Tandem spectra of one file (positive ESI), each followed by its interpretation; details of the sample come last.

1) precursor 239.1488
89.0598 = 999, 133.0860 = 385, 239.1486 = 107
Tentatively pentaethylene glycol, OCCOCCOCCOCCOCCO (C10H22O6, [M+H]+). Class: Organooxygen compounds. Retention 50 s.
Annotated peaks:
- 239.1486 = C10H23O6+ precursor
- 133.0860 = C6H13O3+ loss of C4H10O3
- 89.0598 = C4H9O2+ loss of C6H14O4
Ranked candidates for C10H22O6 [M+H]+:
- pentaethylene glycol, OCCOCCOCCOCCOCCO: 67%
- other: 33%

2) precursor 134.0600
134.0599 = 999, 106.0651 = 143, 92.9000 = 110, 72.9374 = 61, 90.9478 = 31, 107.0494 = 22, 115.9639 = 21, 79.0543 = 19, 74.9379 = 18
Ion formula C8H8NO+; adduct and structure open. Retention 86 s.

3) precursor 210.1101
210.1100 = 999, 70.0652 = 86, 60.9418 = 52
Best ion formula, uncertain: C9H17NNaO3+. This ion alone may not settle the call. Retention 154 s.
Annotated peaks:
- 210.1100 = C9H17NNaO3+ precursor
- 70.0652 = C4H8N+ loss of C5H9NaO3

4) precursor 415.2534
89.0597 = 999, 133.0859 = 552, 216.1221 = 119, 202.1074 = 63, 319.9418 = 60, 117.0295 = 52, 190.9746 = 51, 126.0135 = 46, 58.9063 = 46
[M+H]+ of C18H38O10, probably Nonaethylene glycol, OCCOCCOCCOCCOCCOCCOCCOCCOCCO. Retention 158 s.
Annotated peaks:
- 133.0859 = C6H13O3+ (*CCOCCOCCO)
- 89.0597 = C4H9O2+ (*CCOCCO)
Ranked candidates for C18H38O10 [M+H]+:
- Nonaethylene glycol, OCCOCCOCCOCCOCCOCCOCCOCCOCCO: 71%
- other: 29%

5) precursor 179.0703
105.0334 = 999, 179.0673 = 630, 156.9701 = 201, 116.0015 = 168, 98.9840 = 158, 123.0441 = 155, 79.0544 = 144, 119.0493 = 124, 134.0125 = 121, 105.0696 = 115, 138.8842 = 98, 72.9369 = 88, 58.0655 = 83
Best ion formula, uncertain: C10H11O3+. Retention 167 s.
Annotated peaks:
- 123.0441 = C7H7O2+ loss of C3H4O
- 119.0493 = C8H7O+ loss of C2H4O2
- 105.0696 = C8H9+ loss of C2H2O3
- 105.0334 = C7H5O+ loss of C3H6O2
- 79.0544 = C6H7+ loss of C4H4O3
Ranked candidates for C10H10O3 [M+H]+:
- Ethyl benzoylformate, CCOC(=O)C(=O)c1ccccc1: 13%
- O=C(OCC=CO)c1ccccc1 (in silico): 11%
- oxiran-2-ylmethyl benzoate, O=C(OCC1CO1)c1ccccc1: 5%
- other: 71%

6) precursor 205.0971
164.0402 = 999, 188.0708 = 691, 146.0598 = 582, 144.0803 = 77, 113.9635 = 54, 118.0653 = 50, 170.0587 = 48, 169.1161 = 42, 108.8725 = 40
Ion formula C11H13N2O2+; adduct and structure open. Retention 177 s.
Annotated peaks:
- 188.0708 = C11H10NO2+ loss of NH3
- 146.0598 = C9H8NO+ loss of C2H5NO
- 144.0803 = C10H10N+ loss of CH3NO2
- 118.0653 = C8H8N+ loss of C3H5NO2

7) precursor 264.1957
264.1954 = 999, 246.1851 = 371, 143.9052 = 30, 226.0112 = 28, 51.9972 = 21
C16H26NO2+; most likely C16H25NO2 as [M+H]+. No structure assigned. Retention 207 s.
Annotated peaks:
- 264.1954 = C16H26NO2+ precursor
- 246.1851 = C16H24NO+ loss of H2O
Ranked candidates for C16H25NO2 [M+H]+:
- Fawcettimine, CC1CC2CC(=O)C3CCCN4CCCC23C4(O)C1: 37%
- Lycodoline, CC1CC2CC(=O)C3CCCN4CCCC2(O)C34C1: 14%
- Annofoline, CC1CC23C4CCCN2CCCC3C(CC4O)C1=O: 6%
- other: 43%

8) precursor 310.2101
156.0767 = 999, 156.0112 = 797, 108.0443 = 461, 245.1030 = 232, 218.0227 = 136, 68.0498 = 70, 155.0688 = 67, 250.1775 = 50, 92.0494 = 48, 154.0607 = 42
Fragments with one fitting formula: 108.0443 C6H6NO+, 68.0498 C4H6N+. Retention 220 s.

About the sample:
Sample origin: Mus musculus
Instrument: Q Exactive
Preparation in this study: Plasma extracted with 80% methanol, lyophilized, resuspended in 50% methanol; 5 µL injected on C18 reverse-phase UHPLC, Q Exactive, positive mode, data-dependent MS/MS.
Treatment: vehicle (borate-buffered saline)
Setting: chronic disruption of rhythms
Method: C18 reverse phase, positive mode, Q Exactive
Latitude and longitude as deposited: 40.10 N, 107.25 W
Social defeat: no (home cage control)
Time: day 64
Strain: C57BL/6N
Material: blood plasma
Study: ONR Primary - plasma
Tags: GNPS, sleep, metabolomics
